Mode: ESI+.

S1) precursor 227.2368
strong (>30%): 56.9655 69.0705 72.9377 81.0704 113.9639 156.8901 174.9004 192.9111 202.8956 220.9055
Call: Fragments with one fitting formula: 69.0705 C5H9+. RT 0.2 min.

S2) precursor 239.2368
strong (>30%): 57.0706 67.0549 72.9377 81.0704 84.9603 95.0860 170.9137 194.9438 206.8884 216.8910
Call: C16H31O+; most likely C16H30O as [M+H]+. No structure assigned. Some main peaks are unassigned, so the spectrum may be mixed. RT 0.2 min.

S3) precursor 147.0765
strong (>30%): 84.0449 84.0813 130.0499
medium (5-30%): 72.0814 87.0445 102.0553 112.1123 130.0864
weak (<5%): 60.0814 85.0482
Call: Likely Glutamine, NC(=O)CCC(N)C(=O)O (C5H10N2O3, [M+H]+). Class: Carboxylic acids and derivatives. Confidence 0.87. RT 0.3 min.
Chance of each structure for C5H10N2O3 [M+H]+: Glutamine, NC(=O)CCC(N)C(=O)O: 0.87 | not listed: 0.13
Fragment ions: 60.0814: C3H10N+ (loss of C2HNO3) | 72.0814: C4H10N+ (loss of CHNO3) | 84.0449: C4H6NO+ (loss of CH5NO2) | 87.0445: C4H7O2+ (loss of CH4N2O) | 102.0553: C4H8NO2+ (loss of CH3NO) | 130.0499: C5H8NO3+ (loss of NH3)

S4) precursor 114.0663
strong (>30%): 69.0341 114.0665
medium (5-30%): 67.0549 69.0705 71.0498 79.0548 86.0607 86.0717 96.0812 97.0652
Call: C4H8N3O+; most likely C4H7N3O as [M+H]+. No structure assigned. RT 0.0 min.

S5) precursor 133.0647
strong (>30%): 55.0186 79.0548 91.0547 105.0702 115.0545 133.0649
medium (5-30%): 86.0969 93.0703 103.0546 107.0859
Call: Mass differences fit H2O to 115.0545, CO to 105.0702, C2H2O to 91.0547, C6H6 to 55.0186. Fragments with one fitting formula: 115.0545 C9H7+, 105.0702 C8H9+, 103.0546 C8H7+, 93.0703 C7H9+, 91.0547 C7H7+, 86.0969 C5H12N+, 79.0548 C6H7+, 55.0186 C3H3O+. Often a marker: 91.0547 (benzyl or tropylium), 86.0969 (leucine or isoleucine immonium); isomers are possible. RT 0.0 min.

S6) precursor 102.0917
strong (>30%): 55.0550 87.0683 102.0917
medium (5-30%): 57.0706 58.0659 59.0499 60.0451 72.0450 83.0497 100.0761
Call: Tentative composition C5H12NO+. Confidence 0.80. RT 0.2 min.
Fragment ions: 55.0550: C4H7+ (loss of CH5NO) | 57.0706: C4H9+ (loss of CH3NO) | 58.0659: C3H8N+ (loss of C2H4O) | 59.0499: C3H7O+ (loss of C2H5N) | 60.0451: C2H6NO+ (loss of C3H6) | 72.0450: C3H6NO+ (loss of C2H6) | 102.0917: precursor

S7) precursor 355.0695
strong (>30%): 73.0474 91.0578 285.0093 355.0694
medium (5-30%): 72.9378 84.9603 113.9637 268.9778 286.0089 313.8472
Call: Reads as siloxane background ion. Confidence 0.95. RT 0.2 min.

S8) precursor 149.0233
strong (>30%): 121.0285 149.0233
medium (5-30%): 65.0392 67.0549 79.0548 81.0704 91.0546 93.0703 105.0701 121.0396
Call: Tentative composition C8H5O3+. RT 0.2 min.

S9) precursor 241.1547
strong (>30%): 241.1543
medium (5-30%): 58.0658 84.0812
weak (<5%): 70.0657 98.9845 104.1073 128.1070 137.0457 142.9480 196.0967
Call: Tentative composition C12H21N2O3+. This scan alone may not settle the call. Confidence 0.82. RT 0.3 min.
Fragment ions: 58.0658: C3H8N+ | 70.0657: C4H8N+ | 84.0812: C5H10N+ | 104.1073: C5H14NO+ | 128.1070: C7H14NO+ | 196.0967: C10H14NO3+ (loss of C2H7N) | 241.1543: precursor

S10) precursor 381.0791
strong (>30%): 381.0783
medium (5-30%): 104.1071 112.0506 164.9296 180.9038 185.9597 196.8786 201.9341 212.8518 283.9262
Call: Reads as inorganic or metal-containing ion. Confidence 0.80. RT 0.3 min.

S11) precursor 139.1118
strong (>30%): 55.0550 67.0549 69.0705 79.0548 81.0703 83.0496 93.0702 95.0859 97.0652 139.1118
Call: Mass differences fit C3H6 to 97.0652, C2H6O to 93.0702, C4H8 to 83.0496. Fragments with one fitting formula: 97.0652 C6H9O+, 95.0859 C7H11+, 93.0702 C7H9+, 83.0496 C5H7O+, 81.0703 C6H9+, 79.0548 C6H7+, 69.0705 C5H9+, 67.0549 C5H7+, 55.0550 C4H7+. RT 0.0 min.

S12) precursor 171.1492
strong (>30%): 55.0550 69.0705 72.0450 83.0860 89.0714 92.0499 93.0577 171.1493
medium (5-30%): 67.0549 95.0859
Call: C9H19N2O+; most likely C9H18N2O as [M+H]+. No structure assigned. Confidence 0.81. RT 0.0 min.
Chance of each structure for C9H18N2O [M+H]+: 3-Cyclohexyl-1,1-dimethylurea, CN(C)C(=O)NC1CCCCC1: 0.16 | not listed: 0.84
Fragment ions: 55.0550: C4H7+ | 67.0549: C5H7+ | 69.0705: C5H9+ | 72.0450: C3H6NO+ (loss of C6H13N) | 83.0860: C6H11+ (loss of C3H8N2O) | 89.0714: C3H9N2O+ (loss of C6H10) | 92.0499: C6H6N+ (loss of C3H13NO) | 93.0577: C6H7N+• | 95.0859: C7H11+ (loss of C2H8N2O) | 171.1493: precursor

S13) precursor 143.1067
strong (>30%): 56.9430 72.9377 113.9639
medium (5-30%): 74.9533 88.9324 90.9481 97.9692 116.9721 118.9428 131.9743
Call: Reads as inorganic or metal-containing ion. Confidence 0.80. RT 0.2 min.

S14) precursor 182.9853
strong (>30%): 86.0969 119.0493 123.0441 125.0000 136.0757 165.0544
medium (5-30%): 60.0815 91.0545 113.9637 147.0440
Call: Likely iron adduct ion: FeC5H7N2O2+. This scan alone may not settle the call. Confidence 0.91. RT 0.2 min.

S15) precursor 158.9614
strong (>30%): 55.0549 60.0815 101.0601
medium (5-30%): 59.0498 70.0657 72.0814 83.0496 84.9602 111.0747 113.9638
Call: Reads as inorganic or metal-containing ion. This scan alone may not settle the call. Confidence 0.78. RT 0.2 min.

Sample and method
Organism: Mus musculus
Acquired on: Q Exactive
Preparation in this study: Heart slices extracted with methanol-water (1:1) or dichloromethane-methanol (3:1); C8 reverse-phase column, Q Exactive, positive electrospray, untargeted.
Run details: material: heart slices; method: C8 column, positive mode, Q Exactive; extract: methanol-water (1:1); latitude and longitude as deposited: 35.19 N, 97.44 W
Data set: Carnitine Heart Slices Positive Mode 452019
